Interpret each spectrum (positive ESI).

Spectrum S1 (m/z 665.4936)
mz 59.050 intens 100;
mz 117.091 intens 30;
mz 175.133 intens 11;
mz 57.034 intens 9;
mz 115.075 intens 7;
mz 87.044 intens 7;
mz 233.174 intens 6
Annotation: Fragments with one fitting formula: 87.044 C4H7O2+, 59.050 C3H7O+, 57.034 C3H5O+. Ranked ion formulas (unconfirmed): C39H69O8+ (92% of fragment height). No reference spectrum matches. RT = 5.9 min

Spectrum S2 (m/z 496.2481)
mz 70.065 intens 100 C4H8N+;
mz 86.096 intens 99 C5H12N+;
mz 72.081 intens 54 C4H10N+;
mz 84.081 intens 39 C5H10N+;
mz 120.081 intens 35 C8H10N+;
mz 263.139 intens 33 C14H19N2O3+;
mz 110.071 intens 31 C5H8N3+;
mz 136.076 intens 28 C8H10NO+;
mz 116.071 intens 25 C5H10NO2+;
mz 84.045 intens 21 C4H6NO+;
mz 156.079 intens 19;
mz 129.104 intens 17;
mz 130.050 intens 14 C5H8NO3+;
mz 130.087 intens 13 C6H12NO2+;
mz 408.146 intens 13 C23H22NO6+ (C4H12N2 lost);
mz 102.056 intens 12 C4H8NO2+;
mz 149.062 intens 10;
mz 201.127 intens 10 C14H17O+;
mz 166.088 intens 10;
mz 159.094 intens 10;
mz 74.061 intens 9 C3H8NO+;
mz 143.120 intens 9
Annotation: Ion formula probably C27H34N3O6+. RT = 2.5 min.
Possible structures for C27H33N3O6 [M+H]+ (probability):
COc1c2ccc(c1OC)Oc1cc(ccc1O)C=CC(=O)NCCCNCCCCNC(=O)C=C2 (9%)
COc1cc2cc(OC)c1C=CC(=O)NCCCCNCCCNC(=O)C=Cc1ccc(O)c(c1)O2 (5%)
COc1cc2ccc1Oc1cc(cc(OC)c1O)C=CC(=O)NCCCCNCCCNC(=O)C=C2 (in silico) (4%)
other (82%)

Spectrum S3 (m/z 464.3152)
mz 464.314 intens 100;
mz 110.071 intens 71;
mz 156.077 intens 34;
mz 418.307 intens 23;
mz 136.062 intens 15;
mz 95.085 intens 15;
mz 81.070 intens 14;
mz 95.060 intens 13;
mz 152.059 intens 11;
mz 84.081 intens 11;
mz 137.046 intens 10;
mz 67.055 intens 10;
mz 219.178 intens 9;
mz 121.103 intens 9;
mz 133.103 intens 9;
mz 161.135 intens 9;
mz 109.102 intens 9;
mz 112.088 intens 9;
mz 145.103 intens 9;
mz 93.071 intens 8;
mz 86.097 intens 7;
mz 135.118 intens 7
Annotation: Fragments with one fitting formula: 95.085 C7H11+, 95.060 C5H7N2+, 93.071 C7H9+, 86.097 C5H12N+, 84.081 C5H10N+, 81.070 C6H9+, 67.055 C5H7+. No formula scored well. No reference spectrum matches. RT = 3.8 min

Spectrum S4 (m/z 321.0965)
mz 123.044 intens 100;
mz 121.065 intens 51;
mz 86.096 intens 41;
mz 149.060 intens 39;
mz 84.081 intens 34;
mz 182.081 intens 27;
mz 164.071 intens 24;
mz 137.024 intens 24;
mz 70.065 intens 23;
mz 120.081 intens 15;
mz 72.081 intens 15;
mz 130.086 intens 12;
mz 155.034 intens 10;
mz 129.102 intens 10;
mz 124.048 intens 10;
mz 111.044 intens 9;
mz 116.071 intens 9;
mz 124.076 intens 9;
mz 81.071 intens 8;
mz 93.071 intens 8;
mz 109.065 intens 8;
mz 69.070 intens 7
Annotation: Fragments with one fitting formula: 120.081 C8H10N+, 116.071 C5H10NO2+, 93.071 C7H9+, 86.096 C5H12N+, 84.081 C5H10N+, 81.071 C6H9+, 72.081 C4H10N+, 70.065 C4H8N+, 69.070 C5H9+. Possible markers: 120.081 (phenylalanine immonium), 86.096 (leucine or isoleucine immonium), 84.081 (lysine or pipecolate immonium). No formula scored well. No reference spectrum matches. RT = 2.5 min

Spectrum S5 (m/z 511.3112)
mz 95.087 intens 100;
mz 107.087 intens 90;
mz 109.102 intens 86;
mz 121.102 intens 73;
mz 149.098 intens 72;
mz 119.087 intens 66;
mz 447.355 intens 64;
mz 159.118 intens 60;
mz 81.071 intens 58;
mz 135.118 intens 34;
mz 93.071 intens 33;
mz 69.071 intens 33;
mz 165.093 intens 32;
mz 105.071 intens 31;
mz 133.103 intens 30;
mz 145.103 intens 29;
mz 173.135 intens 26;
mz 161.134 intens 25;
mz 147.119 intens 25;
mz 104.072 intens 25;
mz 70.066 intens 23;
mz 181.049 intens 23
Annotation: Fragments with one fitting formula: 121.102 C9H13+, 109.102 C8H13+, 107.087 C8H11+, 105.071 C8H9+, 104.072 C4H10NO2+, 95.087 C7H11+, 93.071 C7H9+, 81.071 C6H9+, 70.066 C4H8N+, 69.071 C5H9+. Possible markers: 70.066 (proline immonium). No formula scored well. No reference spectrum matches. RT = 4.4 min

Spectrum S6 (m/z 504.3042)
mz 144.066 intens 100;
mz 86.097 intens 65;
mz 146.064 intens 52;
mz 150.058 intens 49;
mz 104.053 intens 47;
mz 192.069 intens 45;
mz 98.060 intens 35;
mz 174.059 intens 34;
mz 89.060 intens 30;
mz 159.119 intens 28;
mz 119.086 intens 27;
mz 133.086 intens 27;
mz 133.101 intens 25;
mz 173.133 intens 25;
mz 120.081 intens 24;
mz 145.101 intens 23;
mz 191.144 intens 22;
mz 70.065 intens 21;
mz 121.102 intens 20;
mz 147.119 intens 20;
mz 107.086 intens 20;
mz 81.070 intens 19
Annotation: Fragments with one fitting formula: 173.133 C13H17+, 145.101 C11H13+, 144.066 C6H10NO3+, 133.101 C10H13+, 121.102 C9H13+, 120.081 C8H10N+, 119.086 C9H11+, 107.086 C8H11+, 89.060 C4H9O2+, 86.097 C5H12N+, 81.070 C6H9+, 70.065 C4H8N+. Possible markers: 120.081 (phenylalanine immonium), 89.060 (polyethylene glycol unit), 86.097 (leucine or isoleucine immonium). No formula scored well. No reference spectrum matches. RT = 3.3 min

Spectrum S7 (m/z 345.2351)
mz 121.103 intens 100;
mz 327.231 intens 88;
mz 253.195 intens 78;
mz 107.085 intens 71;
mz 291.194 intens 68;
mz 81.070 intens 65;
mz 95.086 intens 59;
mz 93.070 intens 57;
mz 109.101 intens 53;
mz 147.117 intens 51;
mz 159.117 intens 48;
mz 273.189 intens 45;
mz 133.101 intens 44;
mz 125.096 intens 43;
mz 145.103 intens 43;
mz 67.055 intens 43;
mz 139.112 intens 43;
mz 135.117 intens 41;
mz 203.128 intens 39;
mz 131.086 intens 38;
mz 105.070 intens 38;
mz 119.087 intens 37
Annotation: Fragments with one fitting formula: 159.117 C12H15+, 147.117 C11H15+, 135.117 C10H15+, 133.101 C10H13+, 131.086 C10H11+, 109.101 C8H13+, 107.085 C8H11+, 105.070 C8H9+, 95.086 C7H11+, 93.070 C7H9+, 81.070 C6H9+, 67.055 C5H7+. No formula scored well. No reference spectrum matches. RT = 3.6 min

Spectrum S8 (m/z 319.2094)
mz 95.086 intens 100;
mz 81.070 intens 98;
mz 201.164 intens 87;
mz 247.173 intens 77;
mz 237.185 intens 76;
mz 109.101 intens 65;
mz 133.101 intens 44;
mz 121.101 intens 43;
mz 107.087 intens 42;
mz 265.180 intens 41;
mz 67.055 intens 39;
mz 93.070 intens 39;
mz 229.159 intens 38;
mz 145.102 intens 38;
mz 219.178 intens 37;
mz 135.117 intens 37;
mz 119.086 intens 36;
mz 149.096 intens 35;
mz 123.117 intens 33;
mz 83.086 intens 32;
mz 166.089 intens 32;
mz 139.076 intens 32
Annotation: Fragments with one fitting formula: 145.102 C11H13+, 135.117 C10H15+, 133.101 C10H13+, 123.117 C9H15+, 121.101 C9H13+, 119.086 C9H11+, 109.101 C8H13+, 107.087 C8H11+, 95.086 C7H11+, 93.070 C7H9+, 83.086 C6H11+, 81.070 C6H9+, 67.055 C5H7+. No formula scored well. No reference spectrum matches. RT = 3.3 min

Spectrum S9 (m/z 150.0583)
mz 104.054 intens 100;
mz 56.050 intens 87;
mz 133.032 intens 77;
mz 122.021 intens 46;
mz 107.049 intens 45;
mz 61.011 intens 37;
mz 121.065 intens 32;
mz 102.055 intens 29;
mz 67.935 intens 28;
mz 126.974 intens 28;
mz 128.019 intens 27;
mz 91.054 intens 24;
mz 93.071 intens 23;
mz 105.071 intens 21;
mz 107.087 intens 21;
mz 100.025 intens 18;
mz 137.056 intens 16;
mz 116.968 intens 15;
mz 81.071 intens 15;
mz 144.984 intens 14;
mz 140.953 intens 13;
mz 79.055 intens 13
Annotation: [M+H]+ of C5H11NO2S; best candidate, uncertain: Methionine, CSCCC(N)C(=O)O. RT = 3.1 min

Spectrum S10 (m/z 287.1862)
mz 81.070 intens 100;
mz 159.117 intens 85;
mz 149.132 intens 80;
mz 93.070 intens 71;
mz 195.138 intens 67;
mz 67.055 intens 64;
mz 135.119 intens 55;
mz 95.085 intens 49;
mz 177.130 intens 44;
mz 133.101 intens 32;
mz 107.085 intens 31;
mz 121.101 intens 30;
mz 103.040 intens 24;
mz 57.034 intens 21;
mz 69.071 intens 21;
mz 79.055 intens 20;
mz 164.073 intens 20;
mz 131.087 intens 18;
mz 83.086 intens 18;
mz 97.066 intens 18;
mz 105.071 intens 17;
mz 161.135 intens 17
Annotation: Fragments with one fitting formula: 149.132 C11H17+, 121.101 C9H13+, 107.085 C8H11+, 105.071 C8H9+, 97.066 C6H9O+, 95.085 C7H11+, 93.070 C7H9+, 83.086 C6H11+, 81.070 C6H9+, 79.055 C6H7+, 69.071 C5H9+, 67.055 C5H7+, 57.034 C3H5O+. Ranked ion formulas (unconfirmed): C16H23N4O+ (78% of fragment height). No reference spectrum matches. RT = 3.8 min

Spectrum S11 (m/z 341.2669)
mz 277.215 intens 100 C18H29O2+ (C2H8O2 lost);
mz 121.101 intens 81 C9H13+;
mz 135.117 intens 64 C10H15+;
mz 323.273 intens 48;
mz 95.085 intens 47 C7H11+;
mz 81.070 intens 47 C6H9+;
mz 93.070 intens 37 C7H9+;
mz 107.085 intens 33 C8H11+;
mz 67.055 intens 30 C5H7+;
mz 109.101 intens 29 C8H13+;
mz 147.117 intens 25 C11H15+ (C9H22O4 lost);
mz 149.133 intens 24 C11H17+ (C9H20O4 lost);
mz 133.101 intens 24 C10H13+;
mz 278.219 intens 24;
mz 83.086 intens 22 C6H11+;
mz 309.241 intens 20 C19H33O3+ (CH4O lost);
mz 293.212 intens 20 C18H29O3+ (C2H8O lost);
mz 69.070 intens 18 C5H9+;
mz 85.065 intens 18 C5H9O+;
mz 161.132 intens 18 C12H17+ (C8H20O4 lost);
mz 79.054 intens 18 C6H7+;
mz 159.117 intens 17 C12H15+ (C8H22O4 lost)
Annotation: Ion C20H37O4+, likely [M+H]+ of C20H36O4; structure open. Class: Fatty Acyls. RT = 5.4 min.
Possible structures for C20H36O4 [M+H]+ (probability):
dimethyl (E)-octadec-9-enedioate, COC(=O)CCCCCCCC=CCCCCCCCC(=O)OC (43%)
other (57%)

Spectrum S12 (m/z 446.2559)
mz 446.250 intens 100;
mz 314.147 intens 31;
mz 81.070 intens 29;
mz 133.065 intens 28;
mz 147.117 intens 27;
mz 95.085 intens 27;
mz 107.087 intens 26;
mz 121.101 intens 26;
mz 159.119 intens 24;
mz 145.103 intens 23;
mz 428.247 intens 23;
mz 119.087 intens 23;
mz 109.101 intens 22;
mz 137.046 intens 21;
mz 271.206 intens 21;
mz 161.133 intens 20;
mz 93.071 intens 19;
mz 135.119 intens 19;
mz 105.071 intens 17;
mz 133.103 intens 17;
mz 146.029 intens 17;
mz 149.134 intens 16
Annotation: Precursor loses H2O to 428.247. Fragments with one fitting formula: 161.133 C12H17+, 147.117 C11H15+, 121.101 C9H13+, 109.101 C8H13+, 107.087 C8H11+, 95.085 C7H11+, 93.071 C7H9+, 81.070 C6H9+. No formula scored well. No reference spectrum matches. RT = 4.2 min

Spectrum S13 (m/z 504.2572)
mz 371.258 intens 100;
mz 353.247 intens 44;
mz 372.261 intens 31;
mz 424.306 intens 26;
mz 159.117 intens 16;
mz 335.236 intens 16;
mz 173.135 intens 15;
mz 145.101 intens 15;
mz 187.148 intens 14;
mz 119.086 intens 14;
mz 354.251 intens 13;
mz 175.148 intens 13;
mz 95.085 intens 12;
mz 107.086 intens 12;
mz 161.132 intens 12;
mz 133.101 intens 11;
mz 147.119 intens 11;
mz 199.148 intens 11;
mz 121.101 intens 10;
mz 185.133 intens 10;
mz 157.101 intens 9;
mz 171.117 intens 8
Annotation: Composition C24H42NO8S+; not identified further. RT = 3.8 min

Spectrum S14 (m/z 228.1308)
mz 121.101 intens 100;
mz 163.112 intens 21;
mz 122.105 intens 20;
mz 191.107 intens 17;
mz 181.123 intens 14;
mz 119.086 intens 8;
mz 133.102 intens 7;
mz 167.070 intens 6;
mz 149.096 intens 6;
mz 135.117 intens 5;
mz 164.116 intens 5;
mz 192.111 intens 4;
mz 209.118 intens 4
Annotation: Ion C12H19O4+, likely [M+H]+ of C12H18O4; structure open. What was isolated is the M+1 isotope of that ion. RT = 2.4 min

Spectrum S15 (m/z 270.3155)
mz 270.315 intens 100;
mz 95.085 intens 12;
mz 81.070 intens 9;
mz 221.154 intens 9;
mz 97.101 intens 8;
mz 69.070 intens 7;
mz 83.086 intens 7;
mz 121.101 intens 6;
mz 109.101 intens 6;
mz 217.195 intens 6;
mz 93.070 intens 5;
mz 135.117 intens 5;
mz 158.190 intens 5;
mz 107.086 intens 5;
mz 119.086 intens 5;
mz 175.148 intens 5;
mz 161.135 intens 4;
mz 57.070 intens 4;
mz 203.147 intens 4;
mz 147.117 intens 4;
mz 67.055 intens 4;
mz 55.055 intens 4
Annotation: Ion formula probably C18H40N+. RT = 5.0 min

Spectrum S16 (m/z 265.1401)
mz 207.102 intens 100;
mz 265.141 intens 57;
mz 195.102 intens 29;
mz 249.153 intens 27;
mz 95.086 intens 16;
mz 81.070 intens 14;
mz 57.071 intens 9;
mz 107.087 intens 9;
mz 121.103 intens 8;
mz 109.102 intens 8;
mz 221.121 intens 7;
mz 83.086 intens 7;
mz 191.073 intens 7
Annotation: Ion formula probably C13H22NaO4+. This scan alone may not settle the call. RT = 4.5 min

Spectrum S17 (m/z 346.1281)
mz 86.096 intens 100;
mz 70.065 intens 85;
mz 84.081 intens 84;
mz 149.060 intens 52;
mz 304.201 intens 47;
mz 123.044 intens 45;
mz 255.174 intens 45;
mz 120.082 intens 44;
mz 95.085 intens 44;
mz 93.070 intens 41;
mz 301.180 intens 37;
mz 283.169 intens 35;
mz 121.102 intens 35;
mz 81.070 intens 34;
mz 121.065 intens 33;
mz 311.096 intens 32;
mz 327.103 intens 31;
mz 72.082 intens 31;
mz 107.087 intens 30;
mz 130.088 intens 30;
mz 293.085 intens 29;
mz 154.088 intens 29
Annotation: Fragments with one fitting formula: 121.102 C9H13+, 95.085 C7H11+, 93.070 C7H9+, 86.096 C5H12N+, 84.081 C5H10N+, 81.070 C6H9+, 72.082 C4H10N+, 70.065 C4H8N+. Possible markers: 86.096 (leucine or isoleucine immonium), 84.081 (lysine or pipecolate immonium), 70.065 (proline immonium). No formula scored well. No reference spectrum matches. RT = 2.8 min

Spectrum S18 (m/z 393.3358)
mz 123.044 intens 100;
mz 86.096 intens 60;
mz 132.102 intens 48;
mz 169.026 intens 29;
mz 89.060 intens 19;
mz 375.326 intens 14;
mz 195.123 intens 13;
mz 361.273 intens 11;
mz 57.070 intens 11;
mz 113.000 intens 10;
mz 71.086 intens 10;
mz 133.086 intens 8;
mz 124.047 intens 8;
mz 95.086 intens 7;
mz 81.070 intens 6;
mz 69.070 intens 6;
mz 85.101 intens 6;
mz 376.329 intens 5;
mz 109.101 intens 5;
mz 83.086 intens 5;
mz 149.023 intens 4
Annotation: Precursor loses H2O to 375.326. Fragments with one fitting formula: 95.086 C7H11+, 89.060 C4H9O2+, 86.096 C5H12N+, 85.101 C6H13+, 81.070 C6H9+, 71.086 C5H11+, 69.070 C5H9+, 57.070 C4H9+. Possible markers: 89.060 (polyethylene glycol unit), 86.096 (leucine or isoleucine immonium). No formula scored well. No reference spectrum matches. RT = 5.7 min

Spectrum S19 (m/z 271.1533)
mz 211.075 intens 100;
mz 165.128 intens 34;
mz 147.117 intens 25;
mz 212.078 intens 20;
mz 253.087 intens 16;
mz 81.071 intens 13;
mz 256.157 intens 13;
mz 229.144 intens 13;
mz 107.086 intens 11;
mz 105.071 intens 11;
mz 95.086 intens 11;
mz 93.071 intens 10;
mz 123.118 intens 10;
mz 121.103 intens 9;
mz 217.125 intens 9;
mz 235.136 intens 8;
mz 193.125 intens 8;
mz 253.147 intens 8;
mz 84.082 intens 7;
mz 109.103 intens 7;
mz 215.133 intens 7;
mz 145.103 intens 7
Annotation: Ion C14H23O5+, likely [M+H]+ of C14H22O5; structure open. RT = 3.5 min

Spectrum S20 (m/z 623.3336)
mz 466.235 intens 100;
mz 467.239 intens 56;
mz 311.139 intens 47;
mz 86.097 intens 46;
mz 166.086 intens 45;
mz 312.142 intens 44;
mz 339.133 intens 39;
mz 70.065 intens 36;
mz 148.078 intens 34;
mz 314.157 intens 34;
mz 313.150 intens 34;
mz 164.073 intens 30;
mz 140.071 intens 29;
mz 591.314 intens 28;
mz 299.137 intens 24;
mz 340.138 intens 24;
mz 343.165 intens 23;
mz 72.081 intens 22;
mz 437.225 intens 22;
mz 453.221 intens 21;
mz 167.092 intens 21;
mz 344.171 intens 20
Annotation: Fragments with one fitting formula: 86.097 C5H12N+, 72.081 C4H10N+, 70.065 C4H8N+. Possible markers: 86.097 (leucine or isoleucine immonium), 70.065 (proline immonium). No formula scored well. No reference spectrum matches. RT = 3.2 min

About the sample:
Source: Mus musculus
Acquired on: Q-Exactive
Preparation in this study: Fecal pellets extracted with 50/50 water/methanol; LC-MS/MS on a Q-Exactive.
Dose: 4 weeks
Time: collection 1
Setting: On counter
Material: feces
Genotype: LDLR knockout
Extract: 50/50 water/methanol
Treatment: room air control
Cage: 12
Medium: high-fat diet
Latitude and longitude as deposited: 32.84 N, 117.26 W
Title: Mouse Fecal Metabolites
Tags: Mouse, Fecal, Feces
Accession: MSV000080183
